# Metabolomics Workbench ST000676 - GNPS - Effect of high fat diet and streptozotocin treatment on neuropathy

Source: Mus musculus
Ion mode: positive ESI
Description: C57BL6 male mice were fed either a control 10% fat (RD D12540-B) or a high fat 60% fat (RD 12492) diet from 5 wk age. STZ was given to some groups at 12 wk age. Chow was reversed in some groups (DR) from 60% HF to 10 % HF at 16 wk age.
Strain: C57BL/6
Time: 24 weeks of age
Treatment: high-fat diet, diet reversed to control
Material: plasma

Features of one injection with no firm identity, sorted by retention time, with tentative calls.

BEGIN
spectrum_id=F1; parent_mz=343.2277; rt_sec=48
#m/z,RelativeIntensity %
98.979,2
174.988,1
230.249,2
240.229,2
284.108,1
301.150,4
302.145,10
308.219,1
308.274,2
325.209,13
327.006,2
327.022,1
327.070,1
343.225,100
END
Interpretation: Ion formula probably C20H32NaO3+. This scan alone may not settle the call.

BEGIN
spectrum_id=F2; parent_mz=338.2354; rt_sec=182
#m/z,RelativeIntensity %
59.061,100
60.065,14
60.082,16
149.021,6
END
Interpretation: By mass alone: 60.082 C3H10N+, 59.061 C2H7N2+. Candidate ion formulas, none certain: C20H28N5+, score 0.17. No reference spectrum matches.

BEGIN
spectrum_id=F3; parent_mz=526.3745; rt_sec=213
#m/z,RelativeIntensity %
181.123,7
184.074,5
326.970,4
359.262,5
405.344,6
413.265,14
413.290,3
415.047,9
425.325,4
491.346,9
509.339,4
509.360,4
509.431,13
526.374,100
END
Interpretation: Formula: undetermined. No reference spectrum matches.

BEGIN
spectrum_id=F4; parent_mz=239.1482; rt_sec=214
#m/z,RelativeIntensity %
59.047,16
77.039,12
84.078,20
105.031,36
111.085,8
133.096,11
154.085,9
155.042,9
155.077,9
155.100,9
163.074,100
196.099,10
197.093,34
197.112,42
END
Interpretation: By mass alone: 133.096 C5H13N2O2+, 77.039 C6H5+. Formula: undetermined. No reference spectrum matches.

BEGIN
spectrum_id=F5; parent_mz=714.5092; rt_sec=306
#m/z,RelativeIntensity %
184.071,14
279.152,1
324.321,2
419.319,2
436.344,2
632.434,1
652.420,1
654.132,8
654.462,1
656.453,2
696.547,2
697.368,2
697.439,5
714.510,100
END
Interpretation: Ion formula probably C39H73NO8P+.

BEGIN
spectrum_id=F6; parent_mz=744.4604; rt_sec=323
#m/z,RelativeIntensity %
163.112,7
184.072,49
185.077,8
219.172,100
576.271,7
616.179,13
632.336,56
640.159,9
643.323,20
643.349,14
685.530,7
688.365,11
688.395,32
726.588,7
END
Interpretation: Losses from the precursor: C4H8 to 688.395. By mass alone: 163.112 C11H15O+. Formula: undetermined. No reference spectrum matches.

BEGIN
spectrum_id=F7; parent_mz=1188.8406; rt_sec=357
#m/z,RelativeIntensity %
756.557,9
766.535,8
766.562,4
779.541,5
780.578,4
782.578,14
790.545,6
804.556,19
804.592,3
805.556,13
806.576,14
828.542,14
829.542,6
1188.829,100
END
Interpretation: [M+H]+ of C61H109N11O12; a weak lead is CC=CCC(C)C(O)C1C(=O)NC(CC)C(=O)N(C)CC(=O)N(C)C(CC(C)C)C(=O)NC(C(C)C)C(=O)N(C)C(CC(C)C)C(=O)NC(C)C(=O)NC(C)C(=O)NC(CC(C)C)C(=O)N(C)C(CC(C)C)C(=O)N(C)C(C(C)C)C(=O)N1C or something close to it. Estimated probability 0.50.
Structure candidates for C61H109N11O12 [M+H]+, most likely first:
- Cyclosporin B, CC=CCC(C)C(O)C1C(=O)NC(C)C(=O)N(C)CC(=O)N(C)C(CC(C)C)C(=O)NC(C(C)C)C(=O)N(C)C(CC(C)C)C(=O)NC(C)C(=O)NC(C)C(=O)N(C)C(CC(C)C)C(=O)N(C)C(CC(C)C)C(=O)N(C)C(C(C)C)C(=O)N1C 0.15
- cyclosporin A metabolite M21, CC=CCC(C)C(O)C1C(=O)NC(CC)C(=O)N(C)CC(=O)NC(CC(C)C)C(=O)NC(C(C)C)C(=O)N(C)C(CC(C)C)C(=O)NC(C)C(=O)NC(C)C(=O)N(C)C(CC(C)C)C(=O)N(C)C(CC(C)C)C(=O)N(C)C(C(C)C)C(=O)N1C 0.12
- Cyclosporin E, CC=CCC(C)C(O)C1C(=O)NC(CC)C(=O)N(C)CC(=O)N(C)C(CC(C)C)C(=O)NC(C(C)C)C(=O)N(C)C(CC(C)C)C(=O)NC(C)C(=O)NC(C)C(=O)N(C)C(CC(C)C)C(=O)N(C)C(CC(C)C)C(=O)NC(C(C)C)C(=O)N1C 0.11
- CC=CCC(C)C(O)C1C(=O)NC(CC)C(=O)N(C)CC(=O)N(C)C(CC(C)C)C(=O)NC(C(C)C)C(=O)N(C)C(CC(C)C)C(=O)NC(C)C(=O)NC(C)C(=O)NC(CC(C)C)C(=O)N(C)C(CC(C)C)C(=O)N(C)C(C(C)C)C(=O)N1C 0.08
- CC=CCC(C)C(O)C1C(=O)NC(CC)C(=O)NCC(=O)N(C)C(CC(C)C)C(=O)NC(C(C)C)C(=O)N(C)C(CC(C)C)C(=O)NC(C)C(=O)NC(C)C(=O)N(C)C(CC(C)C)C(=O)N(C)C(CC(C)C)C(=O)N(C)C(C(C)C)C(=O)N1C 0.05
- other 0.49

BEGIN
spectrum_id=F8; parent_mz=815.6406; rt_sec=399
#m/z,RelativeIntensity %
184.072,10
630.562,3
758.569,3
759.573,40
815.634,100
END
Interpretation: Ion formula probably C48H88NaO8+. Another ion of the same compound would help confirm this. Estimated probability 0.76.
Peaks:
- 815.634: precursor
- 759.573: C44H80NaO8+
- 184.072: C9H12O4+•

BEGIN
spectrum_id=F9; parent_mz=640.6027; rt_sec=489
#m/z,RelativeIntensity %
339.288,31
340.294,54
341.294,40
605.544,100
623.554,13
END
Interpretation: Composition C41H79NNaO2+; not identified further. Another ion of the same compound would help confirm this. Much of the strong signal is not assigned to this ion.

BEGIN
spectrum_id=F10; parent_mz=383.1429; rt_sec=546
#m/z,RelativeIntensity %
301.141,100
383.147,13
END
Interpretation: Candidate ion formulas, none certain: C22H24O4P+, score 0.08. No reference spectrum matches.

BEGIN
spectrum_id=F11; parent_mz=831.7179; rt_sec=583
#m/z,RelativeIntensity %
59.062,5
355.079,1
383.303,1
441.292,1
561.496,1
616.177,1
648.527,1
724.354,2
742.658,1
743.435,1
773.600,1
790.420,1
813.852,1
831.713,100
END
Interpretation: Ion formula probably C51H95N2O6+. Another ion of the same compound would help confirm this.

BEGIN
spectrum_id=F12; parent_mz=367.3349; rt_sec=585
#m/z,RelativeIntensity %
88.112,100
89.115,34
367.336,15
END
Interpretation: Ion formula probably C27H43+. May be an in-source fragment. Much of the strong signal is not assigned to this ion.

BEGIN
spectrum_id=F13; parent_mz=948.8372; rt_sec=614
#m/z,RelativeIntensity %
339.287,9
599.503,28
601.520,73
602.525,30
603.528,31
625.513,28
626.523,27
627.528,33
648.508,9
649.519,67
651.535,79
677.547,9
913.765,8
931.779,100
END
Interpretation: Ion formula probably C62H110NO5+. Another ion of the same compound would help confirm this. Estimated probability 0.52.
Peaks:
- 677.547: C45H73O4+
- 651.535: C43H71O4+
- 649.519: C43H69O4+
- 626.523: C41H70O4+•
- 625.513: C41H69O4+
- 599.503: C39H67O4+
- 339.287: C21H39O3+

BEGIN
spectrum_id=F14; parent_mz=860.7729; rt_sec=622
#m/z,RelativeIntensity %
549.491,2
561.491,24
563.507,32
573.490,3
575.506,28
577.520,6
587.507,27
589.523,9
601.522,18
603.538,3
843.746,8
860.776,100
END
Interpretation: Composition C54H102NO6+; not identified further. Class: Glycerolipids. Estimated probability 1.00.
Peaks:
- 860.776: precursor
- 843.746: C54H99O6+
- 603.538: C39H71O4+
- 577.520: C37H69O4+
- 575.506: C37H67O4+
- 573.490: C37H65O4+

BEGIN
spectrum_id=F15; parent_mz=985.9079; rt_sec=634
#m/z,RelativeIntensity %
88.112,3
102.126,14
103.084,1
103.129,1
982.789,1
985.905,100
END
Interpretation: Ion formula probably C63H118NO6+. What was isolated is the M+1 isotope of that ion. Estimated probability 0.60.
